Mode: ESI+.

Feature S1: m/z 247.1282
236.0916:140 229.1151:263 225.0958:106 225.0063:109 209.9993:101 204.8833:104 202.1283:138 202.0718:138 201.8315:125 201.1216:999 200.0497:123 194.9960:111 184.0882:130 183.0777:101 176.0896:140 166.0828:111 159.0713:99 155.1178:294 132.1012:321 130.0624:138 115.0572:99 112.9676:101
[M+H]+ of C10H18N2O5; a weak lead is aspartylleucine, CC(C)CC(NC(=O)C(N)CC(=O)O)C(=O)O or something close to it. Class: Carboxylic acids and derivatives. A better scan would help confirm this. RT = 47 s.
Structure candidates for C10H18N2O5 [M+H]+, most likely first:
  aspartylleucine, CC(C)CC(NC(=O)C(N)CC(=O)O)C(=O)O 55%
  Asp-Ile, CCC(C)C(NC(=O)C(N)CC(=O)O)C(=O)O 9%
  not listed 36%
Peak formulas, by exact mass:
  229.1151 C10H17N2O4+ loss of H2O
  202.0718 C8H12NO5+ loss of C2H7N
  201.1216 C9H17N2O3+ loss of CH2O2
  176.0896 C7H14NO4+ loss of C3H5NO
  155.1178 C8H15N2O+ loss of C2H4O4
  132.1012 C6H14NO2+

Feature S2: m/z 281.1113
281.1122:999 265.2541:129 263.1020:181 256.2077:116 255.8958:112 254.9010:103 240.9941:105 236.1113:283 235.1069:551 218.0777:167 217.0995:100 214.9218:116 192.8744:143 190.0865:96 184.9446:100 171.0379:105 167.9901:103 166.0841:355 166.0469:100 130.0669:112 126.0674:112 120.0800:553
[M+H]+ of C13H16N2O5; a weak lead is Asp-Phe, NC(CC(=O)O)C(=O)NC(Cc1ccccc1)C(=O)O or something close to it. RT = 86 s.
Structure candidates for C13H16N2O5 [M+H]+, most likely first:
  Asp-Phe, NC(CC(=O)O)C(=O)NC(Cc1ccccc1)C(=O)O 35%
  H-phe-asp-oh, NC(Cc1ccccc1)C(=O)NC(CC(=O)O)C(=O)O 5%
  beta-aspartyl-phenylalanine, NC(CC(=O)NC(Cc1ccccc1)C(=O)O)C(=O)O 3%
  not listed 57%
Peak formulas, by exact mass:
  281.1122 precursor
  263.1020 C13H15N2O4+ loss of H2O
  235.1069 C12H15N2O3+ loss of CH2O2
  218.0777 C12H12NO3+ loss of CH5NO2
  190.0865 C11H12NO2+ loss of C2H5NO3
  171.0379 C6H7N2O4+
  166.0841 C9H12NO2+
  120.0800 C8H10N+

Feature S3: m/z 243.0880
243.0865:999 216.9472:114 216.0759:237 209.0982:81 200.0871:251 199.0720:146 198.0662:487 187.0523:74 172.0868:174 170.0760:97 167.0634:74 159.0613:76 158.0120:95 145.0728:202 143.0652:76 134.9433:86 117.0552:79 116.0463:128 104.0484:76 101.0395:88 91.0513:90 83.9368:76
[M+H]+ of C12H10N4O2; best candidate, uncertain: lumichrome, Cc1cc2nc3[nH]c(=O)[nH]c(=O)c3nc2cc1C. RT = 185 s

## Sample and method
Organism listed for the study: Homo sapiens
Mass spectrometer: maXis
Preparation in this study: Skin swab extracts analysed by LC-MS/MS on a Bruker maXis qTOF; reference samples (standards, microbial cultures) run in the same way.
Run details: medium: LB
Project: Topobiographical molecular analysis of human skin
